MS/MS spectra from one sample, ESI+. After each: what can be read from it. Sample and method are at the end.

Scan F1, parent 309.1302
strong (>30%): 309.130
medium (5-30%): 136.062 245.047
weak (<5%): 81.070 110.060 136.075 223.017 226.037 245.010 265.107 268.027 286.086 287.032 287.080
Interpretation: Best ion formula, uncertain: C14H22NaO6+. This scan alone may not settle the call. tR 73 s.

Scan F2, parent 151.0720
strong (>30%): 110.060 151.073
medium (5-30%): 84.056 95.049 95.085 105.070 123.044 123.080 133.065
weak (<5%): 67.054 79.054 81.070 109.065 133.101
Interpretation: Fragments with one fitting formula: 110.060 C6H8NO+, 109.065 C7H9O+, 95.085 C7H11+, 95.049 C6H7O+, 84.056 C3H6N3+, 81.070 C6H9+, 79.054 C6H7+, 67.054 C5H7+. No confident formula. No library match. tR 73 s.

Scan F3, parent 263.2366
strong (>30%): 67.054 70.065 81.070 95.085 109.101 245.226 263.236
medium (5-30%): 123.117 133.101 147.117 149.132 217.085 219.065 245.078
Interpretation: Losses from the precursor: H2O to 245.226. Fragments with one fitting formula: 149.132 C11H17+, 147.117 C11H15+, 133.101 C10H13+, 123.117 C9H15+, 109.101 C8H13+, 95.085 C7H11+, 81.070 C6H9+, 67.054 C5H7+. No confident formula. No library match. tR 76 s.

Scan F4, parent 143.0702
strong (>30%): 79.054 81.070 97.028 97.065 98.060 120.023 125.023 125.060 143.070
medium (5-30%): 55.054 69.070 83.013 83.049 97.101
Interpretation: Losses from the precursor: H2O to 125.060, CH2O2 to 97.065, C2H6O to 97.028, CH2O2 + H2O to 79.054. Fragments with one fitting formula: 125.060 C7H9O2+, 98.060 C5H8NO+, 97.065 C6H9O+, 97.028 C5H5O2+, 83.049 C5H7O+, 83.013 C4H3O2+, 81.070 C6H9+, 79.054 C6H7+, 69.070 C5H9+, 55.054 C4H7+. No confident formula. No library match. tR 78 s.

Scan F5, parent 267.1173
strong (>30%): 205.081 [C6H10N6NaO+]
medium (5-30%): 95.085 120.081 121.084 136.062 [C5H6N5+] 175.070 237.107 [C7H14N6NaO2+]
weak (<5%): 71.086 81.070 110.060 113.964 206.084 245.047 267.119 [C8H16N6NaO3+ precursor]
Interpretation: Ion C8H16N6NaO3+, likely [M+Na]+ of C8H16N6O3; structure open. This scan alone may not settle the call. (p = 0.73). tR 78 s.
Candidates for C8H16N6O3 [M+Na]+, with the chance of each: COCN(COC)c1nc(N)nc(NCO)n1, p=34%; COCNc1nc(NCO)nc(NCOC)n1, p=7%; COCNc1nc(N)nc(N(CO)COC)n1, p=4%; other, p=55%

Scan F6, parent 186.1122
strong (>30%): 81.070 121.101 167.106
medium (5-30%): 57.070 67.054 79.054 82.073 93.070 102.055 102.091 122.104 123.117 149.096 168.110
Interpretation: Composition C9H16NO3+; not identified further. This scan alone may not settle the call. tR 78 s.

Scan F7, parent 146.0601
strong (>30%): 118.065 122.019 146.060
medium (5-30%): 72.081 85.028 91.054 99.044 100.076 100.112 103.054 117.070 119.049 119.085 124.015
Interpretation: Best ion formula, uncertain: C9H8NO+. tR 82 s.

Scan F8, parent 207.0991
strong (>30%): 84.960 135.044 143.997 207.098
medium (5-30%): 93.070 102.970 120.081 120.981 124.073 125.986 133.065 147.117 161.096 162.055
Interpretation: Fragments with one fitting formula: 93.070 C7H9+. No confident formula. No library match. tR 85 s.

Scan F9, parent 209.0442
strong (>30%): 149.023 [C8H5O3+]
medium (5-30%): 84.960 150.027 151.039 [C8H7O3+] 191.070 209.045 [C10H9O5+ precursor]
weak (<5%): 120.081 121.065 [C8H9O+] 124.073 143.997 147.044 163.075 167.070 192.064
Interpretation: Ion C10H9O5+, likely [M+H]+ of C10H8O5; structure open. (p = 0.86). tR 86 s.

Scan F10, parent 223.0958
strong (>30%): 113.964 141.958 149.023 [C8H5O3+] 159.969 181.086 [C10H13O3+] 205.085 [C12H13O3+] 223.095 [C12H15O4+ precursor]
medium (5-30%): 111.044 [C6H7O2+] 131.974 135.080 [C9H11O+] 145.065 [C10H9O+] 149.060 [C9H9O2+] 200.972 206.093 [C12H14O3+•]
Interpretation: Ion C12H15O4+, likely [M+H]+ of C12H14O4; structure open. (p = 0.97). tR 87 s.

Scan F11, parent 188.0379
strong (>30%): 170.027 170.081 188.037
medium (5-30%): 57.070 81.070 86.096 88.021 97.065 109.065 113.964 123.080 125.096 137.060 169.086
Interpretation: Losses from the precursor: H2O to 170.027. Fragments with one fitting formula: 109.065 C7H9O+, 97.065 C6H9O+, 81.070 C6H9+, 57.070 C4H9+. No confident formula. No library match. tR 87 s.

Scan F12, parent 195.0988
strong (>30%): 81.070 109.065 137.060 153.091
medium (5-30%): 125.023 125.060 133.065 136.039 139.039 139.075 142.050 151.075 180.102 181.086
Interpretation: Ion C9H16NaO3+, likely [M+Na]+ of C9H16O3; structure open. tR 88 s.

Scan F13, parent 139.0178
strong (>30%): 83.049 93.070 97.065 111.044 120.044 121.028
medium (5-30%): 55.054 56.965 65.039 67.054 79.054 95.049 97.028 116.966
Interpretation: Fragments with one fitting formula: 65.039 C5H5+, 55.054 C4H7+. No confident formula. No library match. tR 91 s.

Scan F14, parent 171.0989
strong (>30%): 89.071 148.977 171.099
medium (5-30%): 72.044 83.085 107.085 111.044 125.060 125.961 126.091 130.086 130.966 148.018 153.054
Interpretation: Best ion formula, uncertain: C12H12N+. What was isolated is the M+1 isotope of that ion. tR 92 s.

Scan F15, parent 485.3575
strong (>30%): 102.091 [C5H12NO+] 485.358 [C26H49N2O6+ precursor]
medium (5-30%): 84.080 [C5H10N+ tetrahydropyridinium (piperidine type)] 123.117 [C9H15+] 184.169 [C11H22NO+ (piece *C1CC(C)(C)N(CCO)C(C)(C)C1)] 272.080 302.194
weak (<5%): 103.095 128.107 [C7H14NO+]
Interpretation: Likely CC1(C)CC(OC(=O)CCC(=O)OC2CC(C)(C)N(CCO)C(C)(C)C2)CC(C)(C)N1CCO (C26H48N2O6, [M+H]+). Class: Piperidines. (p = 0.72). tR 93 s.
Candidates for C26H48N2O6 [M+H]+, with the chance of each: CC1(C)CC(OC(=O)CCC(=O)OC2CC(C)(C)N(CCO)C(C)(C)C2)CC(C)(C)N1CCO, p=72%; CCON1C(C)(C)CC(OC(=O)CCC(=O)OC2CC(C)(C)N(OCC)C(C)(C)C2)CC1(C)C, p=4%; other, p=24%

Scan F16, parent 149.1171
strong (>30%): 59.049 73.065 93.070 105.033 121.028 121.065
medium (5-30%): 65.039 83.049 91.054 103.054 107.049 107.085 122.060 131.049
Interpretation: Ion C7H17O3+, likely [M+H]+ of C7H16O3; structure open. tR 93 s.

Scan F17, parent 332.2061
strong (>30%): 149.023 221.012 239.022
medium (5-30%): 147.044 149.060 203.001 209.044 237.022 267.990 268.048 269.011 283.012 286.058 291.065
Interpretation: Best ion formula, uncertain: C16H30NO6+. This scan alone may not settle the call. Some main peaks are unassigned, so the spectrum may be mixed. tR 93 s.

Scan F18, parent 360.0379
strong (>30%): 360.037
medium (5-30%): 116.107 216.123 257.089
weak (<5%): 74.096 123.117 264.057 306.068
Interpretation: Fragments with one fitting formula: 123.117 C9H15+, 116.107 C6H14NO+, 74.096 C4H12N+. No confident formula. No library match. tR 94 s.

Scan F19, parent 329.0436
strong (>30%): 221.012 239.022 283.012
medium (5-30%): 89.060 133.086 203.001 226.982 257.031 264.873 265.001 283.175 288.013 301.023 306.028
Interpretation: Fragments with one fitting formula: 89.060 C4H9O2+. Possible markers: 89.060 (polyethylene glycol unit). No confident formula. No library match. tR 95 s.

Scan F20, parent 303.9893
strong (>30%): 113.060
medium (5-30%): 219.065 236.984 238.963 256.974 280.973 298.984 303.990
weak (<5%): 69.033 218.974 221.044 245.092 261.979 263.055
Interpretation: Best ion formula, uncertain: C13H9Cl2NNaO2+. This ion alone may not settle the call. tR 96 s.

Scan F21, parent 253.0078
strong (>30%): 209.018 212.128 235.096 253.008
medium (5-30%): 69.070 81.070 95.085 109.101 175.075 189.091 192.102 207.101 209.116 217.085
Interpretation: Best ion formula, uncertain: C5H11NaO8P+. This spectrum alone may not be enough to confirm it. Some main peaks are unassigned, so the spectrum may be mixed. tR 96 s.

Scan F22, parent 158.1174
strong (>30%): 158.117 [C8H16NO2+ precursor]
medium (5-30%): 95.085 [C7H11+] 98.096 [C6H12N+] 140.107 [C8H14NO+] 144.057
weak (<5%): 55.054 [C4H7+] 69.070 [C5H9+] 71.085 [C5H11+] 81.070 [C6H9+] 97.101 [C7H13+] 99.044 [C5H7O2+] 99.080 [C6H11O+] 123.080 [C8H11O+] 125.002
Interpretation: Ion C8H16NO2+, likely [M+H]+ of C8H15NO2; structure open. (p = 0.72). tR 98 s.
Candidates for C8H15NO2 [M+H]+, with the chance of each: 3-iminooctanoic acid, CCCCCC(=N)CC(=O)O, p=4%; 5-(hydroxymethyl)-4-propan-2-ylpyrrolidin-2-one, CC(C)C1CC(=O)NC1CO, p=4%; 5-butan-2-yl-4-hydroxypyrrolidin-2-one, CCC(C)C1NC(=O)CC1O, p=3%; other, p=89%

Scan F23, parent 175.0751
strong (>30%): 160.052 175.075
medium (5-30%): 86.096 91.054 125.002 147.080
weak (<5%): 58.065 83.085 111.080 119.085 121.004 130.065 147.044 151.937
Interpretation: Losses from the precursor: CO to 147.080. Fragments with one fitting formula: 130.065 C9H8N+, 119.085 C9H11+, 111.080 C7H11O+, 91.054 C7H7+, 86.096 C5H12N+, 58.065 C3H8N+. Possible markers: 91.054 (benzyl or tropylium), 86.096 (leucine or isoleucine immonium). No confident formula. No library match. tR 98 s.

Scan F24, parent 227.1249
strong (>30%): 151.072 165.088 [C6H9N6+]
medium (5-30%): 195.099 [C7H11N6O+] 197.114 [C7H13N6O+]
weak (<5%): 84.055 110.060 166.092 167.070 191.053 209.117 227.124 [C8H15N6O2+ precursor]
Interpretation: Best ion formula, uncertain: C8H15N6O2+. This ion alone may not settle the call. (p = 0.57). tR 98 s.

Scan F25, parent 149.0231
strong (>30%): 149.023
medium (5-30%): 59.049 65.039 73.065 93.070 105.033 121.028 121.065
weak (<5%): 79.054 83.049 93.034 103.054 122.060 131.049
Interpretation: Composition C8H5O3+; not identified further. tR 98 s.

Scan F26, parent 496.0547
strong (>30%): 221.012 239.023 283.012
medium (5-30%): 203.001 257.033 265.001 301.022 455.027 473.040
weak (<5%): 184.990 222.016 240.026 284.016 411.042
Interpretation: Ranked ion formulas (unconfirmed): C25H16NNaO7P+, score 0.25. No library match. tR 98 s.

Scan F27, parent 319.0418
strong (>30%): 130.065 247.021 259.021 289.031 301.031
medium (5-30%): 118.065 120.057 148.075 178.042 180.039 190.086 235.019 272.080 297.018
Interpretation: Likely metal adduct ion. (p = 0.62). tR 99 s.

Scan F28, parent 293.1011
strong (>30%): 209.019 257.080 [C15H13O4+] 275.091 [C15H15O5+]
medium (5-30%): 207.023 221.012 227.032 229.008 229.086 [C14H13O3+] 232.034 253.008 258.084 269.024 288.053 293.101 [C15H17O6+ precursor]
Interpretation: Tentatively Altenuene, COc1cc(O)c2c(c1)C1=CC(O)C(O)CC1(C)OC2=O (C15H16O6, [M+H]+). (p = 0.61). tR 99 s.
Candidates for C15H16O6 [M+H]+, with the chance of each: Altenuene, COc1cc(O)c2c(c1)C1=CC(O)C(O)CC1(C)OC2=O, p=61%; other, p=39%

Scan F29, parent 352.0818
strong (>30%): 287.034 [C12H13Cl2N2O2+] 299.034 [C13H13Cl2N2O2+]
medium (5-30%): 118.065 [C8H8N+] 130.065 [C9H8N+] 149.023 [C8H5O3+] 178.042 [C10H9ClN+] 190.086 [C11H12NO2+] 226.982 245.024 [C10H11Cl2N2O+] 257.024 [C11H11Cl2N2O+] 269.024 [C12H11Cl2N2O+] 288.038 300.038 317.045 [C13H15Cl2N2O3+]
Interpretation: Tentatively CC(=O)Nc1ccc(C(O)C(CO)NC(=O)C(Cl)Cl)cc1 (C13H16Cl2N2O4, [M+NH4]+). Class: Benzene and substituted derivatives. (p = 0.67). tR 100 s.
Candidates for C13H16Cl2N2O4 [M+NH4]+, with the chance of each: CC(=O)Nc1ccc(C(O)C(CO)NC(=O)C(Cl)Cl)cc1, p=67%; CC(=O)Nc1cccc(C(O)C(CO)NC(=O)C(Cl)Cl)c1 (in silico), p=3%; other, p=30%

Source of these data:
Species: Alternaria
Acquired on: Q Exactive
Preparation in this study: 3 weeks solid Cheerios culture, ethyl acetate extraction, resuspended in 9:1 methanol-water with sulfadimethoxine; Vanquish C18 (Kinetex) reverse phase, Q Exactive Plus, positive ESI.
Sample metadata: extract: ethyl acetate; material: fungal culture extract; time: 3 weeks; method: C18 reverse phase, positive ESI, Q Exactive
Project: Chemical and Genetic Fungal Diversity
